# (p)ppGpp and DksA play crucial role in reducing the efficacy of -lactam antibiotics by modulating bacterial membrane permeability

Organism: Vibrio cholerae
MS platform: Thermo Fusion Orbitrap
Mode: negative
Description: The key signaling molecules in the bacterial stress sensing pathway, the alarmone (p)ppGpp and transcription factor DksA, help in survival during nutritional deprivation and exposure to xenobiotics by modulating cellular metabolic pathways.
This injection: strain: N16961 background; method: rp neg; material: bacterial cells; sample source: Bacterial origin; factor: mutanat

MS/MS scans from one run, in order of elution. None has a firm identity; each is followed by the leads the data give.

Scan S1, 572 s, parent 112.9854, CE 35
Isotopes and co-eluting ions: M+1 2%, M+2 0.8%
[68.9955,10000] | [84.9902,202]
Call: [M-H]- of C2HF3O2, probably Trifluoroacetic acid, O=C(O)C(F)(F)F. Class: Carboxylic acids and derivatives.
Candidates for C2HF3O2 [M-H]-, with the chance of each: Trifluoroacetic acid, O=C(O)C(F)(F)F: 81%; not listed: 19%
Peak assignments: 68.9955 CF3-

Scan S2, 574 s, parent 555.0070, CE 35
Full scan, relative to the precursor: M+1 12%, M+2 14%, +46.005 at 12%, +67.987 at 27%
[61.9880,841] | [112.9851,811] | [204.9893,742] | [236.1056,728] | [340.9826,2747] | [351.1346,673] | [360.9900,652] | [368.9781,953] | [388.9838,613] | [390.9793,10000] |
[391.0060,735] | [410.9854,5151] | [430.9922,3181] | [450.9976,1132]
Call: Reads as inorganic or metal-containing ion.

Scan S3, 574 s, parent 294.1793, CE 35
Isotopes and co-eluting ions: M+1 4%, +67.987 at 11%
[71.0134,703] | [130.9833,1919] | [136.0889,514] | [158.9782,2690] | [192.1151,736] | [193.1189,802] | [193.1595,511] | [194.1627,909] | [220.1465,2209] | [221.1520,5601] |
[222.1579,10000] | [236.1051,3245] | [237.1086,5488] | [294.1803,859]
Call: Ion formula C17H25O4-; adduct and structure open. The selected precursor is its M+1 isotope peak.

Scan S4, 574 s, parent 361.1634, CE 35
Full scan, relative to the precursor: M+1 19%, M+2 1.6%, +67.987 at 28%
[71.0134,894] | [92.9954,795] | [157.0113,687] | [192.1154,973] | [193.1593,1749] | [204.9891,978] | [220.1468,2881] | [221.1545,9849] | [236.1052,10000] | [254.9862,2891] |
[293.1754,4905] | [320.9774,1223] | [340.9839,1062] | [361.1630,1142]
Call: Tentatively CC(C)(C)C1=CC(O)(CCC(=O)O)C=C(C(C)(C)C)C1=O (C17H26O4, [M-H+HCOONa]-). This ion alone may not settle the call.
Peak assignments: 361.1630 precursor; 293.1754 C17H25O4-; 236.1052 C13H16O4-•; 221.1545 C14H21O2-; 220.1468 C14H20O2-•; 193.1593 C13H21O-; 157.0113 C4H6NaO5-; 92.9954 C3H2NaO2-; 71.0134 C3H3O2-

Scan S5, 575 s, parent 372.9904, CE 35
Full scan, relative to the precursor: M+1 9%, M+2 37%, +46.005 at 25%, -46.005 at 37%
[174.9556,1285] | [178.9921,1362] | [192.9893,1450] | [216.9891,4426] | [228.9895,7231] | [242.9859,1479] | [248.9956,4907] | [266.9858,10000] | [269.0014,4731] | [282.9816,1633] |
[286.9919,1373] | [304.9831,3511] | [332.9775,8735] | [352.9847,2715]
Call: Mass differences fit HF to 352.9847.

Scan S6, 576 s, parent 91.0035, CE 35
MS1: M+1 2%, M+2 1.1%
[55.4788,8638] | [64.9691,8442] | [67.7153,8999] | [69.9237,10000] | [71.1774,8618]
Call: Reads as inorganic or metal-containing ion. This scan alone may not settle the call.

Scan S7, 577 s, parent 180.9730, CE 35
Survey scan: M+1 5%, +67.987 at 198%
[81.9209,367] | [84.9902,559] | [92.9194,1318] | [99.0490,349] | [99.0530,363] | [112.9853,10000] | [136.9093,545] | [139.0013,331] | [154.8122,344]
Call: [M-H+HCOONa]- of C2HF3O2, probably Trifluoroacetic acid, O=C(O)C(F)(F)F. This ion alone may not settle the call.
Peak assignments: 112.9853 C2F3O2-; 84.9902 CF3O-

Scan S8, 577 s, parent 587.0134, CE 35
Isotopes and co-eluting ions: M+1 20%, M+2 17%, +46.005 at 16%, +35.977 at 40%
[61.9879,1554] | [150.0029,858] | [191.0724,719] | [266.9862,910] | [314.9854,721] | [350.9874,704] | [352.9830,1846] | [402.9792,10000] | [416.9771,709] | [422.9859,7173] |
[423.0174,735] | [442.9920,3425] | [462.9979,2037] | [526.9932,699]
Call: Reads as inorganic or metal-containing ion.

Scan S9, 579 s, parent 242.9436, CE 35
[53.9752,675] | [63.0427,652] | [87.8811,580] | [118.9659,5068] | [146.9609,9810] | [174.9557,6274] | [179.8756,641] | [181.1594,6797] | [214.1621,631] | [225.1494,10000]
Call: Reads as inorganic or metal-containing ion. This scan alone may not settle the call. The spectrum may be mixed.

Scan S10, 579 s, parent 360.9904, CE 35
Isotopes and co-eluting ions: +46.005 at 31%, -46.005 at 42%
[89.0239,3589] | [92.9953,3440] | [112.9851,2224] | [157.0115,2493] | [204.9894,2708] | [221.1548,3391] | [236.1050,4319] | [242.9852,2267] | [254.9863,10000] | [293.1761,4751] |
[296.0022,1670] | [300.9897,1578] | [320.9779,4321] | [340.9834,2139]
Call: Mass differences fit HF to 340.9834.

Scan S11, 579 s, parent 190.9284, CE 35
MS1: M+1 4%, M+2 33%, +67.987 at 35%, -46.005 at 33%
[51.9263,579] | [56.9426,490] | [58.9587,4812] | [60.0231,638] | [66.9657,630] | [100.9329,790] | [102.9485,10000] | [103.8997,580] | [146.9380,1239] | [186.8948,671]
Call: Reads as inorganic or metal-containing ion.

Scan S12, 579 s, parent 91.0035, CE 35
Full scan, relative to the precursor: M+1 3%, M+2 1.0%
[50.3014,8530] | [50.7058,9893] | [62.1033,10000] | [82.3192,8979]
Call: Reads as inorganic or metal-containing ion. This scan alone may not settle the call.

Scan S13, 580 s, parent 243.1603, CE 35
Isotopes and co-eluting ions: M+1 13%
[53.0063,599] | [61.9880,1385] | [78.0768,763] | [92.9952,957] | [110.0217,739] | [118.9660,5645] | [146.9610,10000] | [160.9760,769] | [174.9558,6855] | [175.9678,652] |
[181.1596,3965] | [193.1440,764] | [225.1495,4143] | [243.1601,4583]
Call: Ion formula C13H23O4-; adduct and structure open. Some main peaks are unassigned, so the spectrum may be mixed.

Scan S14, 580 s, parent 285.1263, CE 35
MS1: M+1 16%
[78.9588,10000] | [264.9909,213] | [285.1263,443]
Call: Ion C14H22O4P-, likely [M-H]- of C14H23O4P; structure open. Class: Organic phosphoric acids and derivatives. This scan alone may not settle the call.
Candidates for C14H23O4P [M-H]-, with the chance of each: (4-octylphenyl) dihydrogen phosphate, CCCCCCCCc1ccc(OP(=O)(O)O)cc1: 10%; (2,4-ditert-butylphenyl) dihydrogen phosphate, CC(C)(C)c1ccc(OP(=O)(O)O)c(C(C)(C)C)c1: 5%; not listed: 85%
Peak assignments: 285.1263 precursor; 78.9588 O3P-

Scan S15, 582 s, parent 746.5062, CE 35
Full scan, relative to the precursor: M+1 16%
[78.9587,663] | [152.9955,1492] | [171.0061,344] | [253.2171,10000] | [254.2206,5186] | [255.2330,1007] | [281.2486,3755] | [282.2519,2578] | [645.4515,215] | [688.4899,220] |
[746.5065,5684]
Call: Ion formula probably C40H74O10P-.
